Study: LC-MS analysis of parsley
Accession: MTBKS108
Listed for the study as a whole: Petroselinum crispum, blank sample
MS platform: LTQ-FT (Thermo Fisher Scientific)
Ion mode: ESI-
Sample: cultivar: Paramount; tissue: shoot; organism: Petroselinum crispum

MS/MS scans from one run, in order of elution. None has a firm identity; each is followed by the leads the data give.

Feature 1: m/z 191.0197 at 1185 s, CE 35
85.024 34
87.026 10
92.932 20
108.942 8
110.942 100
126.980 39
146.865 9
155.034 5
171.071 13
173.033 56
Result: Ion formula probably C6H7O7-. A better scan would help confirm this. Some main peaks are unassigned, so the spectrum may be mixed. The spectrum may be mixed.

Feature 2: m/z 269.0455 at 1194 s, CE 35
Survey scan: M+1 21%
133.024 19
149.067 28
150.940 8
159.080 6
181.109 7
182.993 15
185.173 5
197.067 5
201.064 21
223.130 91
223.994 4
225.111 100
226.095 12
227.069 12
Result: Ion formula probably C15H9O5-. Some main peaks are unassigned, so the spectrum may be mixed.

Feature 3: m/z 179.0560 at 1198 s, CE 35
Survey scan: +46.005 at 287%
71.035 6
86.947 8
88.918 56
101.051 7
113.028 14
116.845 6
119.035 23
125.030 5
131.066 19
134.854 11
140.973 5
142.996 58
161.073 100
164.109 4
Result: Ion formula probably C6H11O6-. Some main peaks are unassigned, so the spectrum may be mixed.

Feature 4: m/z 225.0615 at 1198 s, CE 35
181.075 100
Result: Ion formula probably C7H13O8-. The spectrum may be mixed.

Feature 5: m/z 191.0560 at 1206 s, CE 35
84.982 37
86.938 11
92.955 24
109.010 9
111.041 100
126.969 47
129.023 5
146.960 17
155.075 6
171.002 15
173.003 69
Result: Ion formula probably C7H11O6-. Some main peaks are unassigned, so the spectrum may be mixed. The spectrum may be mixed.

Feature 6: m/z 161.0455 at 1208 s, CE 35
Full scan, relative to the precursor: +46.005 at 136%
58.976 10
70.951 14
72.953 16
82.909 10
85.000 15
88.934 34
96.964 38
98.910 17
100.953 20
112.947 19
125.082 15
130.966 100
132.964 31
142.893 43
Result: Ion formula probably C6H9O5-. This ion alone may not settle the call. Some main peaks are unassigned, so the spectrum may be mixed.

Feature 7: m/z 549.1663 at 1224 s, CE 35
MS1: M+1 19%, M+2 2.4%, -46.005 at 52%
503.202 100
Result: Ion formula probably C19H33O18-. A better scan would help confirm this. Some main peaks are unassigned, so the spectrum may be mixed.

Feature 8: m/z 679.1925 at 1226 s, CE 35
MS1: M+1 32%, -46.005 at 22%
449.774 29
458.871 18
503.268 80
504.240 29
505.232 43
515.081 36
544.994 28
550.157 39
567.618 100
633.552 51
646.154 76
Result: Ion formula probably C24H39O22-. A better scan would help confirm this. Some main peaks are unassigned, so the spectrum may be mixed.

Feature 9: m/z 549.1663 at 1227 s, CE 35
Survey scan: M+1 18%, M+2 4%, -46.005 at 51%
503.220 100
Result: Ion formula probably C19H33O18-. A better scan would help confirm this. Some main peaks are unassigned, so the spectrum may be mixed.

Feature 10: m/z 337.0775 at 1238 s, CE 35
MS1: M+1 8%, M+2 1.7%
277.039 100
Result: Ion formula probably C12H17O11-. A better scan would help confirm this. Some main peaks are unassigned, so the spectrum may be mixed.

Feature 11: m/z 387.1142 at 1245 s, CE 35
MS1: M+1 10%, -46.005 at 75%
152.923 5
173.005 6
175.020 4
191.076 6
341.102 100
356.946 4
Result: Ion formula probably C13H23O13-. Some main peaks are unassigned, so the spectrum may be mixed.

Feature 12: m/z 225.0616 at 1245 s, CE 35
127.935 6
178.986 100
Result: The ion is C7H13O8-. A better scan would help confirm this. Some main peaks are unassigned, so the spectrum may be mixed. The spectrum may be mixed.

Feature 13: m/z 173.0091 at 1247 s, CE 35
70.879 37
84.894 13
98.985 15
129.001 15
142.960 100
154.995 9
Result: Ion formula probably C6H5O6-. Some main peaks are unassigned, so the spectrum may be mixed.

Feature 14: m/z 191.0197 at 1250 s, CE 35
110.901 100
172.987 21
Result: The ion is C6H7O7-. A better scan would help confirm this. Some main peaks are unassigned, so the spectrum may be mixed. The spectrum may be mixed.

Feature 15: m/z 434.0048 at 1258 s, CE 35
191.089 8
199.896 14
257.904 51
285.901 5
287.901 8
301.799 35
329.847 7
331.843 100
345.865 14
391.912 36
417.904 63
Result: Likely inorganic or metal-containing ion.

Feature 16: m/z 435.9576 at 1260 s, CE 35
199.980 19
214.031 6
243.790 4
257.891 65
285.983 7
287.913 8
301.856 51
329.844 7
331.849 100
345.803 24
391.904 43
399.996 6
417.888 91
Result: Likely inorganic or metal-containing ion.

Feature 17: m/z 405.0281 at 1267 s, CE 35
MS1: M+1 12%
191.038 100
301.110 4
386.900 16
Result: Ranked ion formulas (unconfirmed): C18H13O9S- (51% of fragment height). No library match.

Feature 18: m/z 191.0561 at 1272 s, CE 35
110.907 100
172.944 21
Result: Ion formula probably C7H11O6-. A better scan would help confirm this. Some main peaks are unassigned, so the spectrum may be mixed. The spectrum may be mixed.

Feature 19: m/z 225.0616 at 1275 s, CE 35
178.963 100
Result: Ion formula probably C7H13O8-. Some main peaks are unassigned, so the spectrum may be mixed. The spectrum may be mixed.

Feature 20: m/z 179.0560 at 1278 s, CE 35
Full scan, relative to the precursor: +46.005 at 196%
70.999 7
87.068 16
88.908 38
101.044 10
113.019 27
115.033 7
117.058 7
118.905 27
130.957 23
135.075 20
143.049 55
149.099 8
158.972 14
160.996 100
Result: Ion formula probably C6H11O6-. A better scan would help confirm this. Some main peaks are unassigned, so the spectrum may be mixed.

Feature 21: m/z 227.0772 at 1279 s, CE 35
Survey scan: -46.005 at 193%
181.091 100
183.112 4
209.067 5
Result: Ion formula probably C7H15O8-. This ion alone may not settle the call. Some main peaks are unassigned, so the spectrum may be mixed.

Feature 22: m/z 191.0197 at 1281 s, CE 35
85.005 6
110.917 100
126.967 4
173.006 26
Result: Ion formula probably C6H7O7-. Some main peaks are unassigned, so the spectrum may be mixed. The spectrum may be mixed.

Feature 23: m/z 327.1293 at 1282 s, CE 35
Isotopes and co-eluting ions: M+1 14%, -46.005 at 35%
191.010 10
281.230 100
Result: Ion formula probably C12H23O10-. A better scan would help confirm this. Some main peaks are unassigned, so the spectrum may be mixed.

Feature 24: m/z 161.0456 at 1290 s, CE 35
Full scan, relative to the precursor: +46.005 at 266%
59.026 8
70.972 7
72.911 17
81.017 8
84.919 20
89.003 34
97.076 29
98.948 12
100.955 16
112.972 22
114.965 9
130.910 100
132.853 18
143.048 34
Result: Ion formula probably C6H9O5-. A better scan would help confirm this. Some main peaks are unassigned, so the spectrum may be mixed.

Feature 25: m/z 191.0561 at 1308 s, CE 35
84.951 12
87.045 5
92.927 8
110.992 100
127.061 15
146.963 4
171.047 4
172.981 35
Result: Ion formula probably C7H11O6-. A better scan would help confirm this. Some main peaks are unassigned, so the spectrum may be mixed. The spectrum may be mixed.

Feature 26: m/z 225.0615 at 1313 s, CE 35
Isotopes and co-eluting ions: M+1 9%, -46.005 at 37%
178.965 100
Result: The ion is C7H13O8-. A better scan would help confirm this. Some main peaks are unassigned, so the spectrum may be mixed.

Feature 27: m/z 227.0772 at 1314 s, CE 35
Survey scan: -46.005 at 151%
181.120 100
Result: Ion formula probably C7H15O8-. A better scan would help confirm this. Some main peaks are unassigned, so the spectrum may be mixed.

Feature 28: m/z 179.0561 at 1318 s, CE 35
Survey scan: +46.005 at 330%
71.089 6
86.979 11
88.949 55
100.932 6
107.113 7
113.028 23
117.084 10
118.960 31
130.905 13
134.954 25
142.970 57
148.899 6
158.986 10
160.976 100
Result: Ion formula probably C6H11O6-. Some main peaks are unassigned, so the spectrum may be mixed.

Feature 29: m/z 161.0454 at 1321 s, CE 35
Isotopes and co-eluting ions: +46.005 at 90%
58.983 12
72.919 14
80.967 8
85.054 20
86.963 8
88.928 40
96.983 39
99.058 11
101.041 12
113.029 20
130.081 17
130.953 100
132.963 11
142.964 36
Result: Ion formula probably C6H9O5-. Some main peaks are unassigned, so the spectrum may be mixed.
